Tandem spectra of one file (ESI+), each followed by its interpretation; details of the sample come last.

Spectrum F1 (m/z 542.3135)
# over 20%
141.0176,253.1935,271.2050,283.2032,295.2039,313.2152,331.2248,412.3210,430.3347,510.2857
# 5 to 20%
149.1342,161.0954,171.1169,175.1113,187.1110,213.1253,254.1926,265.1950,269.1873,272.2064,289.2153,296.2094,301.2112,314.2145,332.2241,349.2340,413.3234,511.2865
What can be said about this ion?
Losses from the precursor: CH4O to 510.2857. Formula candidates: C28H48NO7S+ (92% of fragment height). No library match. Eluted at 228 s.

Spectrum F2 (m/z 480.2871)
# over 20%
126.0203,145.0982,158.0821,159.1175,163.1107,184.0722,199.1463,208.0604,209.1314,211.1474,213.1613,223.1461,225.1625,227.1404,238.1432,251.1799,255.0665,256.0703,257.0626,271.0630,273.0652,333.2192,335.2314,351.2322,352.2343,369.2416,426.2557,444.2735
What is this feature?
Losses from the precursor: 3 H2O to 426.2557. Formula: undetermined. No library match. Eluted at 232 s.

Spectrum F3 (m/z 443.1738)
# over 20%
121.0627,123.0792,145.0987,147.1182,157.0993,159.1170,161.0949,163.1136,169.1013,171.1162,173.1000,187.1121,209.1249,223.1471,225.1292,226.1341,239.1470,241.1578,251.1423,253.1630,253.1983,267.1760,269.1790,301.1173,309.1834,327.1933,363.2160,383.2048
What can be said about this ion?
Losses from the precursor: SO3 to 363.2160. Low-mass fragments fit 171.1162 C13H15+. Formula candidates: C22H27N4O4S+ (91% of fragment height). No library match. Eluted at 239 s.

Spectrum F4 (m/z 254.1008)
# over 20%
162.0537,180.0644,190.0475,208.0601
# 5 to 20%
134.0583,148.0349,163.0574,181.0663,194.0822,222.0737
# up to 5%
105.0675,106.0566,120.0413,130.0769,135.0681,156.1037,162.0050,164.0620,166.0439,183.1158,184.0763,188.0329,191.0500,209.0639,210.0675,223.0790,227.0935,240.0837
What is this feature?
Losses from the precursor: CH4O to 222.0737. Formula candidates: C12H16NO5+ (67% of fragment height). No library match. Eluted at 242 s.

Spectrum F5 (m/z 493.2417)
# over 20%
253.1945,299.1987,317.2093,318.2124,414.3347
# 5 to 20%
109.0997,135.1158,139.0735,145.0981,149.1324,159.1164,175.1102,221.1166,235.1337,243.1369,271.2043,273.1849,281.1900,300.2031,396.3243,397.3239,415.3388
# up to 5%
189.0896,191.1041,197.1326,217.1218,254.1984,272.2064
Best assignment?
Losses from the precursor: C6H8O6 to 317.2093. Low-mass fragments fit 159.1164 C12H15+, 149.1324 C11H17+, 135.1158 C10H15+. Formula: undetermined. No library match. Eluted at 243 s.

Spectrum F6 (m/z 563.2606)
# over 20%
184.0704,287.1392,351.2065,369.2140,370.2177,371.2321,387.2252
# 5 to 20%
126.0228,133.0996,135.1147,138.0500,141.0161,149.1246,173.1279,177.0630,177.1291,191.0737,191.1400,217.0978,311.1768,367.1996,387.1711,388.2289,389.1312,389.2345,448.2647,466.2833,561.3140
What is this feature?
Losses from the precursor: C6H8O6 to 387.2252. Formula: undetermined. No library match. Eluted at 245 s.

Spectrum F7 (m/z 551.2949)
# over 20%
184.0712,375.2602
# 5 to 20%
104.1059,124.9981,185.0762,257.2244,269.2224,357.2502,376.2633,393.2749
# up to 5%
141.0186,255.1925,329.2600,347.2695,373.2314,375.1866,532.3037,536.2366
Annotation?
Losses from the precursor: C6H8O6 to 375.2602. Low-mass fragments fit 104.1059 C5H14NO+. Formula: undetermined. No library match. Eluted at 260 s.

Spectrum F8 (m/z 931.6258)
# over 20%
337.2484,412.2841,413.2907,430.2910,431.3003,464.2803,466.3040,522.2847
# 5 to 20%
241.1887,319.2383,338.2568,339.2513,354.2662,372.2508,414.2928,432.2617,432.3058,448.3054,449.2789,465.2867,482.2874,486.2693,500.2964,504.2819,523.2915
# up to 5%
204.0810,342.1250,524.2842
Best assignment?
Best ion formula, uncertain: C52H87N2O12+. Estimated probability 0.89. Eluted at 276 s.

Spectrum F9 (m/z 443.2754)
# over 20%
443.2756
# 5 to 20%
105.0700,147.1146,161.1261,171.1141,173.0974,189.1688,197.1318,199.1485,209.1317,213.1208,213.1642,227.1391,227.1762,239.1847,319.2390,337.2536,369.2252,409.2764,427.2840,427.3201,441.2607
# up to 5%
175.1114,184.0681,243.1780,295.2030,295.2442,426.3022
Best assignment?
Best ion formula, uncertain: C25H40NaO5+. This ion alone may not settle the call. Eluted at 320 s.

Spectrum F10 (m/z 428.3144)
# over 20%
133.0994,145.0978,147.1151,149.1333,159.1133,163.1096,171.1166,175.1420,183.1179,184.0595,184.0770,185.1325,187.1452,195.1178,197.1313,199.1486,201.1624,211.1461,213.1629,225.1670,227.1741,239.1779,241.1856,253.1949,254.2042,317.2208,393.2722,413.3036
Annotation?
Low-mass fragments fit 171.1166 C13H15+. Formula: undetermined. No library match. Eluted at 327 s.

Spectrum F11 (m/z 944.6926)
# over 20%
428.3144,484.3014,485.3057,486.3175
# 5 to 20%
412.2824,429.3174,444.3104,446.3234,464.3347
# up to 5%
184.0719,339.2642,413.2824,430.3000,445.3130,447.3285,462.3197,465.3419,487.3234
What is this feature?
Best ion formula, uncertain: C54H94N3O10+. This ion alone may not settle the call. Estimated probability 0.87. Eluted at 332 s.

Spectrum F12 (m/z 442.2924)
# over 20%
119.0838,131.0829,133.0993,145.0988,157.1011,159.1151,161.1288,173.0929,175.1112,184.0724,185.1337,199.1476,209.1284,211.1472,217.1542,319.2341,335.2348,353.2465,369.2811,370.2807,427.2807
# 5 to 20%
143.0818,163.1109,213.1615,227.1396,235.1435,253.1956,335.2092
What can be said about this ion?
Low-mass fragments fit 157.1011 C12H13+. Formula: undetermined. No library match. Eluted at 352 s.

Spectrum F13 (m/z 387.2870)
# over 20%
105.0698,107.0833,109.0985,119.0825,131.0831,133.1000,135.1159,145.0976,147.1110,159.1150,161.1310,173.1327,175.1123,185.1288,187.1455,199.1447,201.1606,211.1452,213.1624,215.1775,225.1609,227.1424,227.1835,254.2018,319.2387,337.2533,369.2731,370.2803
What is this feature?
Losses from the precursor: H2O to 369.2731. Best ion formula, uncertain: C25H39O3+. A better scan would help confirm this. Eluted at 376 s.

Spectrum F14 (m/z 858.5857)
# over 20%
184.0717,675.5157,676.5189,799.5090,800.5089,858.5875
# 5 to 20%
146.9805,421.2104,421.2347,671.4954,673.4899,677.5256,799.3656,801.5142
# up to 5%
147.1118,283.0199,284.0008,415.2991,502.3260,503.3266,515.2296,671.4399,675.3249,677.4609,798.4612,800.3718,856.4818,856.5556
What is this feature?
Losses from the precursor: C3H9N to 799.5090. C46H85NO11P+; most likely C46H84NO11P as [M+H]+. No structure assigned. A better scan would help confirm this. Estimated probability 0.71. Eluted at 436 s.

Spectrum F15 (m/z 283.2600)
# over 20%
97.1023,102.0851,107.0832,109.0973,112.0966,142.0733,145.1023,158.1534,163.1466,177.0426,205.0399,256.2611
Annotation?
Best ion formula, uncertain: C18H35O2+. A better scan would help confirm this. Some main peaks are unassigned, so the spectrum may be mixed. Eluted at 459 s.

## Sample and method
Source given for the study: animalia
Instrument: maXis
Preparation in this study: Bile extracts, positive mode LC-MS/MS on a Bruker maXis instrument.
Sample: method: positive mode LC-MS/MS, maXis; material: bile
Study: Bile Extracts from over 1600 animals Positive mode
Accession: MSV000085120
